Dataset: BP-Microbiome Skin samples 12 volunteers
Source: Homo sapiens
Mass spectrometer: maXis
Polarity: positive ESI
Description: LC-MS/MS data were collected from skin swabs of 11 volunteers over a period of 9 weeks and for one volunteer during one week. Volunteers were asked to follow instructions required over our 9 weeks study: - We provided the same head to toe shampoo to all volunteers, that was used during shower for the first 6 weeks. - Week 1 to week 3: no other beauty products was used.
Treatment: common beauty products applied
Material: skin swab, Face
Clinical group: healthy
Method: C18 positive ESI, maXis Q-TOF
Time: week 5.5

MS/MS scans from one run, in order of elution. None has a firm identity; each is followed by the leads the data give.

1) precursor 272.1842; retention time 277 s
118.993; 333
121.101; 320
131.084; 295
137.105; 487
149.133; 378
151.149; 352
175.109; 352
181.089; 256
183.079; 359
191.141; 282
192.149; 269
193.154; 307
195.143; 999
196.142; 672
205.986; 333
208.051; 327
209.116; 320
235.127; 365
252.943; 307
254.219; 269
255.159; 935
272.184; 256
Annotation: Best ion formula, uncertain: C14H26NO4+. A better scan would help confirm this. Some main peaks are unassigned, so the spectrum may be mixed.

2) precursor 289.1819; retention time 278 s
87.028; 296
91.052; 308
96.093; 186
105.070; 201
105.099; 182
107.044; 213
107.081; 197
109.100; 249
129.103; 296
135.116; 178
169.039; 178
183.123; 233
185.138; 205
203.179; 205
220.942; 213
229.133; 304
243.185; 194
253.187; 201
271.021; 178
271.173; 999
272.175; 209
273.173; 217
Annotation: Losses from the precursor: C3H2O3 to 203.179. Small ions: 105.070 C8H9+.

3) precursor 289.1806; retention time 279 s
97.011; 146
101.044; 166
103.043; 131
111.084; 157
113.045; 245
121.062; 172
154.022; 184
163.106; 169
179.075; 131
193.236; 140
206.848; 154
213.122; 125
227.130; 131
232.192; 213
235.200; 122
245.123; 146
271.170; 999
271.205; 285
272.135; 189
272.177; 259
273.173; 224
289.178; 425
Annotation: Best ion formula, uncertain: C18H25O3+. Some main peaks are unassigned, so the spectrum may be mixed.

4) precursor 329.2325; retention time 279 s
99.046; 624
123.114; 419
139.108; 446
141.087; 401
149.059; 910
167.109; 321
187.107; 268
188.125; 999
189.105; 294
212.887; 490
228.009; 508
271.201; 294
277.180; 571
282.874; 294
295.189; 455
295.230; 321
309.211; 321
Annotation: Best ion formula, uncertain: C18H33O5+. A better scan would help confirm this. Some main peaks are unassigned, so the spectrum may be mixed.

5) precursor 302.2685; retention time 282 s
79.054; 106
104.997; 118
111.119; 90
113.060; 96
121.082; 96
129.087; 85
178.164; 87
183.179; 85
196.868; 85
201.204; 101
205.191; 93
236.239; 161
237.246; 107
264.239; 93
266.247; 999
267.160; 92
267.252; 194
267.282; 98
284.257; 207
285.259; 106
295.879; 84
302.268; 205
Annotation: Best ion formula, uncertain: C17H36NO3+.
Peak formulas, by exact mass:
  79.054 C6H7+
  113.060 C6H9O2+
  236.239 C16H30N+ loss of CH6O3
  266.247 C17H32NO+ loss of 2 H2O
  284.257 C17H34NO2+ loss of H2O
  302.268 precursor

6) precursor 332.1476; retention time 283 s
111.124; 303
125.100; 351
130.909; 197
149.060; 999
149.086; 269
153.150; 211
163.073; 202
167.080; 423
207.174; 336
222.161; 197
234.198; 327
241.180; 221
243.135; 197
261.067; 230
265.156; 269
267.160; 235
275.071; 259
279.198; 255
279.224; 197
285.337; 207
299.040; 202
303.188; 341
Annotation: Best ion formula, uncertain: C18H22NO5+. A better scan would help confirm this. Some main peaks are unassigned, so the spectrum may be mixed.

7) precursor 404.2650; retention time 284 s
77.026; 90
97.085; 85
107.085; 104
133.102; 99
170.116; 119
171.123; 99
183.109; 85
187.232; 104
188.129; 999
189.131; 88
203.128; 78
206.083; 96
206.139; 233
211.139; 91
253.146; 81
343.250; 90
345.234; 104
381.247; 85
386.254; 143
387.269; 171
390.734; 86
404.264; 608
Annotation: Losses from the precursor: H2O to 386.254. Small ions: 133.102 C10H13+.

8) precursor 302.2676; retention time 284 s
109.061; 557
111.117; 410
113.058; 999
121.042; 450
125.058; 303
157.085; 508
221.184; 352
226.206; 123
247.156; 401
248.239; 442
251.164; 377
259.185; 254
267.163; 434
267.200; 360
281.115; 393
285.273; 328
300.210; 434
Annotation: The ion is C17H36NO3+. A better scan would help confirm this. Some main peaks are unassigned, so the spectrum may be mixed.

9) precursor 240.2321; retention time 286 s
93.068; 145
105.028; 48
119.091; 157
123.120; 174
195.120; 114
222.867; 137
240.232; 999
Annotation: Best ion formula, uncertain: C15H30NO+. Possibly formed in the source.

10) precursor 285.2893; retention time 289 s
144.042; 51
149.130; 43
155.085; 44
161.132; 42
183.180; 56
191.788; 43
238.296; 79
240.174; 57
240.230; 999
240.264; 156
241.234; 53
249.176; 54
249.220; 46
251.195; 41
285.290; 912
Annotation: C17H37N2O+; most likely C17H36N2O as [M+H]+. No structure assigned. A better scan would help confirm this.
Peak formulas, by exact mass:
  240.230 C15H30NO+ loss of C2H7N
  285.290 precursor
Possible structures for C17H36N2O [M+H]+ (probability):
  11% N-[2-(dimethylamino)ethyl]tridecanamide, CCCCCCCCCCCCC(=O)NCCN(C)C
  7% N-[3-(Dimethylamino)propyl]dodecanamide, CCCCCCCCCCCC(=O)NCCCN(C)C
  7% N-[3-(ethylamino)propyl]dodecanamide, CCCCCCCCCCCC(=O)NCCCNCC
  75% not listed

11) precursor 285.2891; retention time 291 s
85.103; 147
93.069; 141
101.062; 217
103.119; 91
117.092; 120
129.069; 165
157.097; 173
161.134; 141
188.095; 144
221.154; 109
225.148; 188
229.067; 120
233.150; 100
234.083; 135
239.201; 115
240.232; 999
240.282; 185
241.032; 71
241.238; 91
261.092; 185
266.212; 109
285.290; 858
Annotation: The ion is C17H37N2O+. A better scan would help confirm this.

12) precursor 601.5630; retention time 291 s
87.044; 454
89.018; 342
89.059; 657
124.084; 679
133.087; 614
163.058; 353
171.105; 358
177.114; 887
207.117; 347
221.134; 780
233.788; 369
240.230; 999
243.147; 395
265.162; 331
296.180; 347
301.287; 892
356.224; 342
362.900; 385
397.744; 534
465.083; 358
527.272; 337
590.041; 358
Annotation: Best ion formula, uncertain: C34H73N4O4+. A better scan would help confirm this.

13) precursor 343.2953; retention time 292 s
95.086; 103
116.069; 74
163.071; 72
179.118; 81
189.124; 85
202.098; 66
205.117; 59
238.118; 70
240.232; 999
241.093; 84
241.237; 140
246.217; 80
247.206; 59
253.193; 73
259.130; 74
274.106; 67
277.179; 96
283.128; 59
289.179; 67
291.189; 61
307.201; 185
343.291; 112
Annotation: Best ion formula, uncertain: C19H39N2O3+. Class: Carboxylic acids and derivatives.
Peak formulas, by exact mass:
  95.086 C7H11+
  179.118 C10H15N2O+
  189.124 C8H17N2O3+
  240.232 C15H30NO+
  247.206 C17H27O+ loss of C2H12N2O2
  343.291 precursor

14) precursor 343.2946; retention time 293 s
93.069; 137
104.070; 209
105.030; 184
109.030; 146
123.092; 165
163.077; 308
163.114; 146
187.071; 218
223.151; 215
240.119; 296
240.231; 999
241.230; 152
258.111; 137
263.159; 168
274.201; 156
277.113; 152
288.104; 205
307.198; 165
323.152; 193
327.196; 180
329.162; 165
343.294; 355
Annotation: Best ion formula, uncertain: C19H39N2O3+. Some main peaks are unassigned, so the spectrum may be mixed.

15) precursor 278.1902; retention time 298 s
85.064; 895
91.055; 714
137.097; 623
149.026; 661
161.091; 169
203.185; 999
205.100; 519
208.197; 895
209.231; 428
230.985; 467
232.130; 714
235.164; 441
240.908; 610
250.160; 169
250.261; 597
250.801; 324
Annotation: Losses from the precursor: C2H4 to 250.160. Small ions: 91.055 C7H7+. Often a marker: 91.055 (benzyl or tropylium); isomers are possible.

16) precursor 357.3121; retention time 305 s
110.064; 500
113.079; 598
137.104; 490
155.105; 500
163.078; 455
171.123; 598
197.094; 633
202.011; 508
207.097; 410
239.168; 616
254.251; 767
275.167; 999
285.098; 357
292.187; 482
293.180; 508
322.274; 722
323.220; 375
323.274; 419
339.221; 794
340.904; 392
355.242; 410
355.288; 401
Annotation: Losses from the precursor: H2O + NH3 to 322.274.

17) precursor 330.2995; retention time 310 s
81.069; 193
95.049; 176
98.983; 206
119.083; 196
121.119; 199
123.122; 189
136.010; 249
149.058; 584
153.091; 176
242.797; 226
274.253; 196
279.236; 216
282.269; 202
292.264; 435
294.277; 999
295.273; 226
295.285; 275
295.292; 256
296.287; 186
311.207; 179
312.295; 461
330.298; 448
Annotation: Best ion formula, uncertain: C19H40NO3+. Some main peaks are unassigned, so the spectrum may be mixed.

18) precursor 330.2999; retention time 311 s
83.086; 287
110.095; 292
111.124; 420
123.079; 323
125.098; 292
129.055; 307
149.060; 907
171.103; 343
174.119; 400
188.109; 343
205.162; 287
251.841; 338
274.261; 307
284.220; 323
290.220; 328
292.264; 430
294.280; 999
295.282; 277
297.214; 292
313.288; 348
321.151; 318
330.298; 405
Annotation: Best ion formula, uncertain: C19H40NO3+. Some main peaks are unassigned, so the spectrum may be mixed.

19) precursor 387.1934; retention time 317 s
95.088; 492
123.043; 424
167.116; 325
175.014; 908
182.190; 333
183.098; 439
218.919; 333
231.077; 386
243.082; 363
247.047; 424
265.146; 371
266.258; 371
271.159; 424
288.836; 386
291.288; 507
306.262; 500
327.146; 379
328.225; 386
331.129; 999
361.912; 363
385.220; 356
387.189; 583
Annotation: [M+H]+ of C21H26N2O5; best candidate, uncertain: C#CCCCCC(=O)NC(=O)CC(NC(=O)CCc1ccc(C)cc1)C(=O)O. A better scan would help confirm this.
Peak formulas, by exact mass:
  123.043 C7H7O2+
  167.116 C9H15N2O+
  183.098 C5H15N2O5+
  231.077 C12H11N2O3+
  243.082 C18H11O+
  331.129 C17H19N2O5+ loss of C4H8
  387.189 precursor
Possible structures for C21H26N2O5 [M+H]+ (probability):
  65% C#CCCCCC(=O)NC(=O)CC(NC(=O)CCc1ccc(C)cc1)C(=O)O
  35% not listed

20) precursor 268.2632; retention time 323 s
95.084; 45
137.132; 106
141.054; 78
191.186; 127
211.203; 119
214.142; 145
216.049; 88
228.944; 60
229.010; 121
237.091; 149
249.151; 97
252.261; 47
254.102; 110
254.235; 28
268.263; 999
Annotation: Best ion formula, uncertain: C17H34NO+. A better scan would help confirm this.

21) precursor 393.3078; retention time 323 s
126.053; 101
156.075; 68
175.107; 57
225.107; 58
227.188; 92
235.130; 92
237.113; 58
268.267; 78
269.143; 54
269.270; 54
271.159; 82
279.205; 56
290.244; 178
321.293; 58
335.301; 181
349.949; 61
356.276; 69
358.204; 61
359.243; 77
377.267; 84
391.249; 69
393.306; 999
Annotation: Best ion formula, uncertain: C21H42N2NaO3+. Another ion of the same compound would help confirm this.

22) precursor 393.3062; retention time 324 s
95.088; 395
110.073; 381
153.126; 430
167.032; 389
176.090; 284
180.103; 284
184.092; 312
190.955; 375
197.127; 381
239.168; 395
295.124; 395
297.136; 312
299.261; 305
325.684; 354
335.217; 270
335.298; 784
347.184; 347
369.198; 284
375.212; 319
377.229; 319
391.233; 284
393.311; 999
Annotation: Best ion formula, uncertain: C21H42N2NaO3+. Another ion of the same compound would help confirm this. Some main peaks are unassigned, so the spectrum may be mixed.
